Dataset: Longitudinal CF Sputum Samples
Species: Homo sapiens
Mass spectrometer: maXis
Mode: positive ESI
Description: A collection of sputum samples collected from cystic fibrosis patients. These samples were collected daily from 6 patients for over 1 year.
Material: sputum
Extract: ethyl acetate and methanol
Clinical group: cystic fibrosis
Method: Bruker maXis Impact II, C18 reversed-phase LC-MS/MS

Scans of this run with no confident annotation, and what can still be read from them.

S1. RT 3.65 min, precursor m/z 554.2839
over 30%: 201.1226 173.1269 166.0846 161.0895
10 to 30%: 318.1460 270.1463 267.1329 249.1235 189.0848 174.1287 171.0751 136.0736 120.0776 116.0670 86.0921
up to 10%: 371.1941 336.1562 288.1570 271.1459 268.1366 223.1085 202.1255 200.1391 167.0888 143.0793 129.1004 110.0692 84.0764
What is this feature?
Likely formula C25H39N5O9 ([M+H]+, ion C25H40N5O9+).
Chance of each structure for C25H39N5O9 [M+H]+: 0.07 CC(C)CC(NC(=O)C(N)CO)C(=O)NC(CO)C(=O)NC(C(=O)NC(Cc1ccccc1)C(=O)O)C(C)O (in silico); 0.04 CCC(C)C(NC(=O)C(N)CO)C(=O)NC(CO)C(=O)NC(C(=O)NC(Cc1ccccc1)C(=O)O)C(C)O (in silico); 0.89 not listed
Assigned peaks: 171.0751: C7H11N2O3+; 200.1391: C9H18N3O2+; 223.1085: C11H15N2O3+; 249.1235: C13H17N2O3+; 267.1329: C13H19N2O4+; 271.1459: C21H19+; 336.1562: C16H22N3O5+

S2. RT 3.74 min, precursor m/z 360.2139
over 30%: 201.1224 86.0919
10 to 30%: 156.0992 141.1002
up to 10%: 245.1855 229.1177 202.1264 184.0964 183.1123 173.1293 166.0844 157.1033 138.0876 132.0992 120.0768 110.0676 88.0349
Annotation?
Best ion formula, uncertain: C16H30N3O6+. A better scan would help confirm this.
Chance of each structure for C16H29N3O6 [M+H]+: 0.09 Asp-Ile-Leu, CCC(C)C(NC(=O)C(N)CC(=O)O)C(=O)NC(CC(C)C)C(=O)O; 0.07 Asp-Ile-Ile, CCC(C)C(NC(=O)C(NC(=O)C(N)CC(=O)O)C(C)CC)C(=O)O; 0.07 Asp-Leu-Leu, CC(C)CC(NC(=O)C(CC(C)C)NC(=O)C(N)CC(=O)O)C(=O)O; 0.05 Leu-Asp-Leu, CC(C)CC(N)C(=O)NC(CC(=O)O)C(=O)NC(CC(C)C)C(=O)O; 0.03 Asp-Leu-Ile, CCC(C)C(NC(=O)C(CC(C)C)NC(=O)C(N)CC(=O)O)C(=O)O; 0.69 not listed
Assigned peaks: 183.1123: C9H15N2O2+; 184.0964: C9H14NO3+

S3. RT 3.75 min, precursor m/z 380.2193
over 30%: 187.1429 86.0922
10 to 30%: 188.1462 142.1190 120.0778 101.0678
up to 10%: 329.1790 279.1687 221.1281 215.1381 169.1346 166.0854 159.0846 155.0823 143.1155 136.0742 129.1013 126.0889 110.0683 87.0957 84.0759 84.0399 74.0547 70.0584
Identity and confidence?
[M+H]+ of C19H29N3O5; a weak lead is Thr-Ile-Phe, CCC(C)C(NC(=O)C(N)C(C)O)C(=O)NC(Cc1ccccc1)C(=O)O or something close to it. A better scan would help confirm this.
Chance of each structure for C19H29N3O5 [M+H]+: 0.07 Thr-Ile-Phe, CCC(C)C(NC(=O)C(N)C(C)O)C(=O)NC(Cc1ccccc1)C(=O)O; 0.04 Ile-Thr-Phe, CCC(C)C(N)C(=O)NC(C(=O)NC(Cc1ccccc1)C(=O)O)C(C)O; 0.04 Leu-Thr-Phe, CC(C)CC(N)C(=O)NC(C(=O)NC(Cc1ccccc1)C(=O)O)C(C)O; 0.03 Thr-Leu-Phe, CC(C)CC(NC(=O)C(N)C(C)O)C(=O)NC(Cc1ccccc1)C(=O)O; 0.82 not listed
Assigned peaks: 166.0854: C9H12NO2+; 187.1429: C9H19N2O2+; 221.1281: C12H17N2O2+

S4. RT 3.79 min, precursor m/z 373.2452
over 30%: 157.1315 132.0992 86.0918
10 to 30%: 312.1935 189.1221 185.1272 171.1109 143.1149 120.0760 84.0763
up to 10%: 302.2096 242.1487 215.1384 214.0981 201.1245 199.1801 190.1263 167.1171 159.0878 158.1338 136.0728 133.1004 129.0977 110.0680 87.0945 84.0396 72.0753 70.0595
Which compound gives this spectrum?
Composition C17H33N4O5+; not identified further. A better scan would help confirm this. Some main peaks are unassigned, so the spectrum may be mixed.

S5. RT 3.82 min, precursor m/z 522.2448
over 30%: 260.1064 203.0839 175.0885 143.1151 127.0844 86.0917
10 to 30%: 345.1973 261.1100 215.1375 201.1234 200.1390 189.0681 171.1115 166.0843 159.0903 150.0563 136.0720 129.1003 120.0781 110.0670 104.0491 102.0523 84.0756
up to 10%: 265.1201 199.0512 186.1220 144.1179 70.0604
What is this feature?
Best ion formula, uncertain: C21H40N5O6S2+.
Assigned peaks: 104.0491: C7H6N+; 159.0903: C10H11N2+; 171.1115: C8H15N2O2+; 175.0885: C7H15N2OS+; 186.1220: C8H16N3O2+; 200.1390: C9H18N3O2+

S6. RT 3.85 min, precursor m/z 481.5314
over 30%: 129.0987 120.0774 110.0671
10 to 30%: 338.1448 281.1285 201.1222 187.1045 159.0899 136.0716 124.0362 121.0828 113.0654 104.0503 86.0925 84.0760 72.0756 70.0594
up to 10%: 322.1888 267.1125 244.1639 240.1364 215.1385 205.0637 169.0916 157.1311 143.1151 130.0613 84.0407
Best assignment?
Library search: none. No confident formula. By mass alone: 104.0503 C7H6N+.

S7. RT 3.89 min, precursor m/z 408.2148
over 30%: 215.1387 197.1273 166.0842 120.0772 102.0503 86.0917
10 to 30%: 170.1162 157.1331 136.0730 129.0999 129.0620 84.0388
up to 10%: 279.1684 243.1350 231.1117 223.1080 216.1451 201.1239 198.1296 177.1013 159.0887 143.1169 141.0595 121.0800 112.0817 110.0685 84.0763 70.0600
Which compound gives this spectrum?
[M+H]+ of C20H29N3O6; a weak lead is Glu-Ile-Phe, CCC(C)C(NC(=O)C(N)CCC(=O)O)C(=O)NC(Cc1ccccc1)C(=O)O or something close to it. Class: Polypeptides.
Chance of each structure for C20H29N3O6 [M+H]+: 0.30 Glu-Leu-Phe, CC(C)CC(NC(=O)C(N)CCC(=O)O)C(=O)NC(Cc1ccccc1)C(=O)O; 0.28 Glu-Ile-Phe, CCC(C)C(NC(=O)C(N)CCC(=O)O)C(=O)NC(Cc1ccccc1)C(=O)O; 0.42 not listed
Assigned peaks: 143.1169: C7H15N2O+; 157.1331: C8H17N2O+; 170.1162: C9H16NO2+; 177.1013: C10H13N2O+; 197.1273: C10H17N2O2+; 223.1080: C11H15N2O3+; 231.1117: C13H15N2O2+; 243.1350: C11H19N2O4+; 279.1684: C15H23N2O3+

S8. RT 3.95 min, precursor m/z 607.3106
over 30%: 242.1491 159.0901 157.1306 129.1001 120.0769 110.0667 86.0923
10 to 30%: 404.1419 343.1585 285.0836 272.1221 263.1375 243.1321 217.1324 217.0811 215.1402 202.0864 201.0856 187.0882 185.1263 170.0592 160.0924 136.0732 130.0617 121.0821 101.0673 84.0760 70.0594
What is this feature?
Likely formula C28H42N6O9 ([M+H]+, ion C28H43N6O9+). A better scan would help confirm this.
Assigned peaks: 130.0617: C4H8N3O2+; 159.0901: C10H11N2+; 170.0592: C11H8NO+; 201.0856: C8H13N2O4+; 202.0864: C12H12NO2+; 217.1324: C13H17N2O+; 242.1491: C11H20N3O3+; 243.1321: C11H19N2O4+; 263.1375: C14H19N2O3+

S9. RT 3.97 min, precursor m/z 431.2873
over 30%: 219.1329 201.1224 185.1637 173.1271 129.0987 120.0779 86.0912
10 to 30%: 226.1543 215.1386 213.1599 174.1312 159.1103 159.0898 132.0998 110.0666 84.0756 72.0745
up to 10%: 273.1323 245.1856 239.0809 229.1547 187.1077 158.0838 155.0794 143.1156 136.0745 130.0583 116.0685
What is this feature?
Likely formula C20H38N4O6 ([M+H]+, ion C20H39N4O6+). A better scan would help confirm this.
Assigned peaks: 173.1271: C8H17N2O2+; 185.1637: C10H21N2O+; 187.1077: C8H15N2O3+; 213.1599: C11H21N2O2+; 219.1329: C9H19N2O4+; 226.1543: C11H20N3O2+; 229.1547: C11H21N2O3+; 245.1856: C12H25N2O3+; 273.1323: C13H21O6+

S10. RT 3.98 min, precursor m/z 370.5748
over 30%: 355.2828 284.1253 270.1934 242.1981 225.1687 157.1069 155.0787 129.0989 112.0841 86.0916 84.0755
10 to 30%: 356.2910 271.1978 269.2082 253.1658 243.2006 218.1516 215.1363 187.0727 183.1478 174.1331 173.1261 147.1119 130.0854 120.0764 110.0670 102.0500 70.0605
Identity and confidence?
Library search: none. No confident formula. By mass alone: 147.1119 C6H15N2O2+.

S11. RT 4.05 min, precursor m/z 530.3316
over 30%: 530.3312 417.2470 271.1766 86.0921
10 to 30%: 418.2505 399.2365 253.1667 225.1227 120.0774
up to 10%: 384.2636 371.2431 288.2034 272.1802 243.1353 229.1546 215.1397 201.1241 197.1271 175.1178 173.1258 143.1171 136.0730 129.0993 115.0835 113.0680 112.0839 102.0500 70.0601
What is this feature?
Likely formula C23H43N7O7 ([M+H]+, ion C23H44N7O7+).
Assigned peaks: 143.1171: C7H15N2O+; 175.1178: C6H15N4O2+; 197.1271: C10H17N2O2+; 225.1227: C11H17N2O3+; 229.1546: C11H21N2O3+; 271.1766: C12H23N4O3+; 288.2034: C12H26N5O3+; 530.3312: C23H44N7O7+ (precursor)

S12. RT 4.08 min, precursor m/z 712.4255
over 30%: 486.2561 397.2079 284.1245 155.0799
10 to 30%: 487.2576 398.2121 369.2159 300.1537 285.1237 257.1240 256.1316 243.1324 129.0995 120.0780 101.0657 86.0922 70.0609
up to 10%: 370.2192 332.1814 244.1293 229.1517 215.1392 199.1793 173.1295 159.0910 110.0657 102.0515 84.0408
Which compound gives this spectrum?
Likely formula C33H57N7O10 ([M+H]+, ion C33H58N7O10+).
Assigned peaks: 159.0910: C10H11N2+; 199.1793: C11H23N2O+; 243.1324: C11H19N2O4+; 285.1237: C16H17N2O3+; 369.2159: C22H29N2O3+; 486.2561: C21H36N5O8+

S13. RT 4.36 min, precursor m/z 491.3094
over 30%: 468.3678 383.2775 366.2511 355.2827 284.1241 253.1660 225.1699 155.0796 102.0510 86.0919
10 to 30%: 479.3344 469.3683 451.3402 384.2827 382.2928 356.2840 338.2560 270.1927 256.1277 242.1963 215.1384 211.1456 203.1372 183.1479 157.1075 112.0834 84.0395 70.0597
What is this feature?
Best ion formula, uncertain: C22H43N4O8+. Another ion of the same compound would help confirm this.

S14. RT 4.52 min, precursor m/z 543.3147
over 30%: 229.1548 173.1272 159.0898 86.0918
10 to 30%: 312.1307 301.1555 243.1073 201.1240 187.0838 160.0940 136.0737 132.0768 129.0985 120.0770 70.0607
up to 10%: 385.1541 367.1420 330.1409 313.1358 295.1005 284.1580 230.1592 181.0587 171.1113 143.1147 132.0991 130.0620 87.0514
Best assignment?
Likely formula C24H42N6O8 ([M+H]+, ion C24H43N6O8+).
Assigned peaks: 132.0768: C4H10N3O2+; 171.1113: C8H15N2O2+; 173.1272: C8H17N2O2+; 229.1548: C11H21N2O3+; 330.1409: C12H20N5O6+

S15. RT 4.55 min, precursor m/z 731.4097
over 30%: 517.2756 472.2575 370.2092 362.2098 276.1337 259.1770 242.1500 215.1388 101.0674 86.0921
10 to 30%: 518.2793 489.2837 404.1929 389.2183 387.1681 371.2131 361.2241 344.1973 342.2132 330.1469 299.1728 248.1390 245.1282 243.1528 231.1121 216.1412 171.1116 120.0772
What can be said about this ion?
Likely formula C35H54N8O9 ([M+H]+, ion C35H55N8O9+).
Assigned peaks: 171.1116: C8H15N2O2+; 231.1121: C13H15N2O2+; 242.1500: C11H20N3O3+; 245.1282: C14H17N2O2+; 248.1390: C13H18N3O2+; 276.1337: C14H18N3O3+

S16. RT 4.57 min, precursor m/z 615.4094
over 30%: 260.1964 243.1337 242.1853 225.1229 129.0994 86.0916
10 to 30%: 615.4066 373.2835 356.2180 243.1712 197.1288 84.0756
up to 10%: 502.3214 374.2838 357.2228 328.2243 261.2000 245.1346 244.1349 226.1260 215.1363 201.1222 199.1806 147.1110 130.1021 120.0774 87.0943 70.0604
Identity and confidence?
Likely formula C29H54N6O8 ([M+H]+, ion C29H55N6O8+). Class: Carboxylic acids and derivatives.
Assigned peaks: 197.1288: C10H17N2O2+; 199.1806: C11H23N2O+; 225.1229: C11H17N2O3+; 242.1853: C12H24N3O2+; 243.1712: C12H23N2O3+; 260.1964: C12H26N3O3+; 356.2180: C17H30N3O5+; 373.2835: C23H37N2O2+; 502.3214: C23H44N5O7+; 615.4066: C29H55N6O8+ (precursor)

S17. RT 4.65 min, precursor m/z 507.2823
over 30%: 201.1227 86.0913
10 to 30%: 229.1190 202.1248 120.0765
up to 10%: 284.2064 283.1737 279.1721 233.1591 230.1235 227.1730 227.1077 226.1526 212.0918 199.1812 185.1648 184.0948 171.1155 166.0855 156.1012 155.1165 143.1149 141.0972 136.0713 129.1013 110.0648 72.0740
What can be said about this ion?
[M+H]+ of C25H38N4O7; a weak lead is CC(C)CC(NC(=O)C(NC(=O)C(N)CCC(=O)O)C(C)C)C(=O)NC(Cc1ccccc1)C(=O)O or something close to it. Class: Polypeptides.
Assigned peaks: 156.1012: C8H14NO2+; 166.0855: C9H12NO2+; 226.1526: C11H20N3O2+; 227.1730: C12H23N2O2+; 229.1190: C10H17N2O4+

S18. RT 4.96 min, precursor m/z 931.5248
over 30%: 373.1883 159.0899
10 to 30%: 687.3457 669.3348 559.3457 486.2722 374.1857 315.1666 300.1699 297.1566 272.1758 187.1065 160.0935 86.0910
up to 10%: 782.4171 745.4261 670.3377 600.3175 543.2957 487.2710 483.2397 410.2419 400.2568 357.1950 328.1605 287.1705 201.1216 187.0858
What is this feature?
Best ion formula, uncertain: C44H71N10O12+.
Assigned peaks: 187.0858: C11H11N2O+; 187.1065: C8H15N2O3+; 272.1758: C16H22N3O+; 300.1699: C17H22N3O2+

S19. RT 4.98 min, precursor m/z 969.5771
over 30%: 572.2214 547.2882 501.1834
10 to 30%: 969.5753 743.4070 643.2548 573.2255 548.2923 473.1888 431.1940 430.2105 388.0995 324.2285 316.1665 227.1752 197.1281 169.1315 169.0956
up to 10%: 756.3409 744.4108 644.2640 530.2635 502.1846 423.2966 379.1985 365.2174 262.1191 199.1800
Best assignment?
Best ion formula, uncertain: C48H77N10O11+.
Assigned peaks: 197.1281: C10H17N2O2+; 199.1800: C11H23N2O+; 227.1752: C12H23N2O2+; 324.2285: C17H30N3O3+; 644.2640: C29H38N7O10+; 969.5753: C48H77N10O11+ (precursor)
